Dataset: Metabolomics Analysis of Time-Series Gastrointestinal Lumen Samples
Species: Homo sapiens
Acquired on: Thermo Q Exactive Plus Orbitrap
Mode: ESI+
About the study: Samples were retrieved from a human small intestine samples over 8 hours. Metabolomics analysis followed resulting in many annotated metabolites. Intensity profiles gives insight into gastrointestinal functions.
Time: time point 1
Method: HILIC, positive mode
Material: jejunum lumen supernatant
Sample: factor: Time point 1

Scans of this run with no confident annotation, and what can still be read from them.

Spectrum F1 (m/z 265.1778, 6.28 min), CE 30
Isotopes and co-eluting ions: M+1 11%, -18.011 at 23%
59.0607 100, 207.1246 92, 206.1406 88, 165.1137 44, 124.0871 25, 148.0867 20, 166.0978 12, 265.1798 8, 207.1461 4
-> Tentative composition C12H21N6O+. This ion alone may not settle the call.

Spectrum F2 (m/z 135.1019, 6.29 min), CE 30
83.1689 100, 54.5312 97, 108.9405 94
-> Tentative composition C6H15O3+. This scan alone may not settle the call. Much of the strong signal is not assigned to this ion.

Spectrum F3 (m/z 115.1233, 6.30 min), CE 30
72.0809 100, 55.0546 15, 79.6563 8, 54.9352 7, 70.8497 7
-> The ion is C6H15N2+.
Candidates for C6H14N2 [M+H]+, with the chance of each: 0.10 1-ethylpiperazine, CCN1CCNCC1; 0.03 1,2-diethyl-3-methyldiaziridine, CCN1C(C)N1CC; 0.87 other

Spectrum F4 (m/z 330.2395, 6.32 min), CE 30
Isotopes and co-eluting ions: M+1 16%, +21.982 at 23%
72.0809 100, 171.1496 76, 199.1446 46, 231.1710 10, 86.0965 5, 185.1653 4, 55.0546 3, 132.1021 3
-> C16H32N3O4+; most likely C16H31N3O4 as [M+H]+. No structure assigned.
Candidates for C16H31N3O4 [M+H]+, with the chance of each: 0.29 Val-Val-Leu, CC(C)CC(NC(=O)C(NC(=O)C(N)C(C)C)C(C)C)C(=O)O; 0.18 Val-Val-Ile, CCC(C)C(NC(=O)C(NC(=O)C(N)C(C)C)C(C)C)C(=O)O; 0.53 other

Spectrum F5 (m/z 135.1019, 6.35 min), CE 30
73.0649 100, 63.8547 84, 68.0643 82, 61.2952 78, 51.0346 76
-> C6H15O3+; most likely C6H14O3 as [M+H]+. No structure assigned. Much of the strong signal is not assigned to this ion.

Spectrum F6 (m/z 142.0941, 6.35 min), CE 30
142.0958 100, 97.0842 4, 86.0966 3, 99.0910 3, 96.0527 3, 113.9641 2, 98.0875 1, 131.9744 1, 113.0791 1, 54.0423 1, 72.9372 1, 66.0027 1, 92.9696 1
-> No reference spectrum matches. No confident formula. Neutral losses: C2H6O to 96.0527. The spectrum may be mixed.

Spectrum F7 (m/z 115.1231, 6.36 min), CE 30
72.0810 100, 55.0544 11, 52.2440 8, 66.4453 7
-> Fragment formulas: 72.0810 C4H10N+, 55.0544 C4H7+. C6H15N2+; most likely C6H14N2 as [M+H]+. No structure assigned.
Candidates for C6H14N2 [M+H]+, with the chance of each: 0.04 2,4,5-trimethylimidazolidine, CC1NC(C)C(C)N1; 0.04 2-methyl-1,3-diazepane, CC1NCCCCN1; 0.04 N'-ethenylbutane-1,4-diamine, C=CNCCCCN; 0.03 2-(aziridin-1-yl)-2-methylpropan-1-amine, CC(C)(CN)N1CC1; 0.85 other

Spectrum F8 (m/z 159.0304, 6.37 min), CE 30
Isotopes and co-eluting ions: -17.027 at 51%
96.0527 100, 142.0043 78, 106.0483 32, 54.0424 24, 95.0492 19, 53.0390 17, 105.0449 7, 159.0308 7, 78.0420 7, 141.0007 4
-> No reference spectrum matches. No confident formula. Neutral losses: NH3 to 142.0043. Low-mass fragments fit 95.0492 C6H7O+, 53.0390 C4H5+.

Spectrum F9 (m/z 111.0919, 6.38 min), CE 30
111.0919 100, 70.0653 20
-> The ion is C6H11N2+. This scan alone may not settle the call.

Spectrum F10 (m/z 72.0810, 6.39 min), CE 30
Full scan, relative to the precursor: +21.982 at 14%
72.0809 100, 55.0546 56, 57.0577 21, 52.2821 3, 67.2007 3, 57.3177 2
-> C4H10N+; most likely C4H9N as [M+H]+. No structure assigned.
Candidates, with the chance of each: 0.25 Pyrrolidine, C1CCNC1 as [M+H]+; 0.05 1-amino-2-methylpropan-2-ol, CC(C)(O)CN as [M+H-H2O]+; 0.70 other

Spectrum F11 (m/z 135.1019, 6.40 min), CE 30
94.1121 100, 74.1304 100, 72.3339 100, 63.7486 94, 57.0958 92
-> The ion is C6H15O3+. This scan alone may not settle the call. Much of the strong signal is not assigned to this ion.

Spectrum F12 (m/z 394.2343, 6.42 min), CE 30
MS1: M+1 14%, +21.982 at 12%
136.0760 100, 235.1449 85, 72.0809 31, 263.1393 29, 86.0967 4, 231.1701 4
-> Main product ions: 263.1393 C14H19N2O3+, 235.1449 C13H19N2O2+, 136.0760 C8H10NO+, 86.0967 C5H12N+, 72.0809 C4H10N+. [M+H]+ of C20H31N3O5; a weak lead is Tyr-Val-Ile, CCC(C)C(NC(=O)C(NC(=O)C(N)Cc1ccc(O)cc1)C(C)C)C(=O)O or something close to it.
Candidates for C20H31N3O5 [M+H]+, with the chance of each: 0.11 Tyr-Val-Leu, CC(C)CC(NC(=O)C(NC(=O)C(N)Cc1ccc(O)cc1)C(C)C)C(=O)O; 0.07 Tyr-Val-Ile, CCC(C)C(NC(=O)C(NC(=O)C(N)Cc1ccc(O)cc1)C(C)C)C(=O)O; 0.82 other

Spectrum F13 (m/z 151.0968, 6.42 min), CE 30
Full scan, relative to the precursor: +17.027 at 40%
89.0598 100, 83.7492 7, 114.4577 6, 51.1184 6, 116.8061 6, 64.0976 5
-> C6H15O4+; most likely C6H14O4 as [M+H]+. No structure assigned. This scan alone may not settle the call.
Candidates for C6H14O4 [M+H]+, with the chance of each: 0.44 Triethylene glycol, OCCOCCOCCO; 0.56 other

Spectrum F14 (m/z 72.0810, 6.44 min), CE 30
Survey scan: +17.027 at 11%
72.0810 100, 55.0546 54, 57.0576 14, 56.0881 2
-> The ion is C4H10N+.

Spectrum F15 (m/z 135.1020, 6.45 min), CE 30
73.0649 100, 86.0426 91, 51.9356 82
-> C6H15O3+; most likely C6H14O3 as [M+H]+. No structure assigned. Much of the strong signal is not assigned to this ion.
